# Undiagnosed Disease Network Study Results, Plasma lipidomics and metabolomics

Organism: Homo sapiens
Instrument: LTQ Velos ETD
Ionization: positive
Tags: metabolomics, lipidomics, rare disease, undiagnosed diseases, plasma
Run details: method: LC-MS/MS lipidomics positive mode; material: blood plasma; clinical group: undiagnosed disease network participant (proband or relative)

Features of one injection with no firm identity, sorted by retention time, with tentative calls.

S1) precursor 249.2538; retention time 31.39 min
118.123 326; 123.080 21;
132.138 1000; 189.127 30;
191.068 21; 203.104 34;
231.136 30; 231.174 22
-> Low-mass fragments fit 132.138 C7H18NO+, 118.123 C6H16NO+. Formula: undetermined. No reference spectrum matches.

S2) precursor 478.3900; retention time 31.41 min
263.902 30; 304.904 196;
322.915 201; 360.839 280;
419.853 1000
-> Best ion formula, uncertain: C29H52NO4+. This scan alone may not settle the call. Some main peaks are unassigned, so the spectrum may be mixed.

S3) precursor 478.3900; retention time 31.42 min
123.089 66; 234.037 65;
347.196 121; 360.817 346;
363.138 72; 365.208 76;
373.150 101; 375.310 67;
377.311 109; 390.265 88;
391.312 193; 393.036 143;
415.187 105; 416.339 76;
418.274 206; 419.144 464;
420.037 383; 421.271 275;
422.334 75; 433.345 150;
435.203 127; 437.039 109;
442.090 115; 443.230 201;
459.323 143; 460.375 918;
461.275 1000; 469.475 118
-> Best ion formula, uncertain: C29H52NO4+. This scan alone may not settle the call.

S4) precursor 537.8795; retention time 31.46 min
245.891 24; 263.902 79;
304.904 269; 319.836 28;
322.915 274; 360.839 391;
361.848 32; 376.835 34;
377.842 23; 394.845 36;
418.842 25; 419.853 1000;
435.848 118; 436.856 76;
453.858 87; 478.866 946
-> Likely inorganic or metal-containing ion.

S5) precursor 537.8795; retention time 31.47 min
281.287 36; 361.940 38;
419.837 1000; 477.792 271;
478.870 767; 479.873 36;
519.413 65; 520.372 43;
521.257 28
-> Likely inorganic or metal-containing ion. This scan alone may not settle the call.

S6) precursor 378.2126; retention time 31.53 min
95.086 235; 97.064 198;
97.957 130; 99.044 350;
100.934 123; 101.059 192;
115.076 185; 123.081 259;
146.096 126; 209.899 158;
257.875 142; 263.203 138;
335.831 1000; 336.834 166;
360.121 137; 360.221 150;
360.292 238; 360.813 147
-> Low-mass fragments fit 146.096 C10H12N+, 123.081 C8H11O+, 95.086 C7H11+. Formula: undetermined. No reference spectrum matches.

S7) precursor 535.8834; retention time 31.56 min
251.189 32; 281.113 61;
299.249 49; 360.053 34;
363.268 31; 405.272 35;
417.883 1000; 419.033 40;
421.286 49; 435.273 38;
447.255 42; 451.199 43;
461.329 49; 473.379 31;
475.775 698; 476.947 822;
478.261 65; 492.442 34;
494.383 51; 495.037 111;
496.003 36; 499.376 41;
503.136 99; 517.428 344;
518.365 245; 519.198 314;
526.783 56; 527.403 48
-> Likely inorganic or metal-containing ion. This scan alone may not settle the call.

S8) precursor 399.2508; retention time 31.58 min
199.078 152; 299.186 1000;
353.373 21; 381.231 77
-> The ion is C18H40O7P+. This scan alone may not settle the call.

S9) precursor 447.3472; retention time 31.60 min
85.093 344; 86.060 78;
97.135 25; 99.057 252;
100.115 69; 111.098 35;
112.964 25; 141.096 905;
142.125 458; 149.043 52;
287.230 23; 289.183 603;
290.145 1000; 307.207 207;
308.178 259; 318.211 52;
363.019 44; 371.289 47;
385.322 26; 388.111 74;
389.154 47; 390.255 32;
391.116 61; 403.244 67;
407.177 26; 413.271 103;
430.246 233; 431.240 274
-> Best ion formula, uncertain: C28H47O4+. This scan alone may not settle the call. Some main peaks are unassigned, so the spectrum may be mixed.

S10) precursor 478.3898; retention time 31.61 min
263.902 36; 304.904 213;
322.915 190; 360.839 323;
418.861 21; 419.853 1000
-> Best ion formula, uncertain: C29H52NO4+. This scan alone may not settle the call. Some main peaks are unassigned, so the spectrum may be mixed.

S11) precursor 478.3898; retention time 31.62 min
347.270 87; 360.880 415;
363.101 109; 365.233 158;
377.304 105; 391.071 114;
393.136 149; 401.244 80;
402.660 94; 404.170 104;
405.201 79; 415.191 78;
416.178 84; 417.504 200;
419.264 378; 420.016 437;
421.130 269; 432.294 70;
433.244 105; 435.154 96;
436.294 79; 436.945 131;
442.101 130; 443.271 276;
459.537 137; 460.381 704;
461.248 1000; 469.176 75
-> Best ion formula, uncertain: C29H52NO4+.

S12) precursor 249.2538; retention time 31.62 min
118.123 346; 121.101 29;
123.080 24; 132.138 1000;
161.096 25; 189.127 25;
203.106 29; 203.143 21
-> Low-mass fragments fit 132.138 C7H18NO+, 118.123 C6H16NO+. Formula: undetermined. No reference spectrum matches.

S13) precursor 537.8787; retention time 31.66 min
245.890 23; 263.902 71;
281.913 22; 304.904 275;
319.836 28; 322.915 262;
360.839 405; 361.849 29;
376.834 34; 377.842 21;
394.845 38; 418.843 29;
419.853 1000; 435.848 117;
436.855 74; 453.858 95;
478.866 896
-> Likely inorganic or metal-containing ion.

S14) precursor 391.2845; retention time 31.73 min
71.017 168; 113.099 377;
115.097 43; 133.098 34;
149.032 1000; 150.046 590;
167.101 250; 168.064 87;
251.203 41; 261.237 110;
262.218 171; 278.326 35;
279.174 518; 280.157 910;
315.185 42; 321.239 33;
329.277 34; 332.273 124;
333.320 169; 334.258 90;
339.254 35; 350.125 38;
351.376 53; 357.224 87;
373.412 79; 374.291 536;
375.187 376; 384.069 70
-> Best ion formula, uncertain: C24H39O4+. Some main peaks are unassigned, so the spectrum may be mixed.

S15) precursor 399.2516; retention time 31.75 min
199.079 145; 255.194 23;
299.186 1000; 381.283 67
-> The ion is C18H40O7P+. This scan alone may not settle the call.

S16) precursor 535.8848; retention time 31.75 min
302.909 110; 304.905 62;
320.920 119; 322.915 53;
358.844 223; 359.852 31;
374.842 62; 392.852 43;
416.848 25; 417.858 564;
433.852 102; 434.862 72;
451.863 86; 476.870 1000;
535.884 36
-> Likely inorganic or metal-containing ion.

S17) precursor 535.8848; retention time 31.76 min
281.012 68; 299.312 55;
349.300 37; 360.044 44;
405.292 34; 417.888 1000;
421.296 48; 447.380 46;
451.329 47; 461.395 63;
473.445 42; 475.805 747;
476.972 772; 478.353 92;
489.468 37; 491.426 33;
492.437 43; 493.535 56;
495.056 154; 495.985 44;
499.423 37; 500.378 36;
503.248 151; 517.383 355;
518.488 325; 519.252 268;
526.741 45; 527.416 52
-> Likely inorganic or metal-containing ion. This scan alone may not settle the call.

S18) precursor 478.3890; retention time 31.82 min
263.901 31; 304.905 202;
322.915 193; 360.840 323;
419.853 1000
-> Best ion formula, uncertain: C29H52NO4+. This scan alone may not settle the call. Some main peaks are unassigned, so the spectrum may be mixed.

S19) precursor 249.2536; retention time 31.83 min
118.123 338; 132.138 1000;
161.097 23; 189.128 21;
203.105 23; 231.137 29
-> Low-mass fragments fit 132.138 C7H18NO+, 118.123 C6H16NO+. Formula: undetermined. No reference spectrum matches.
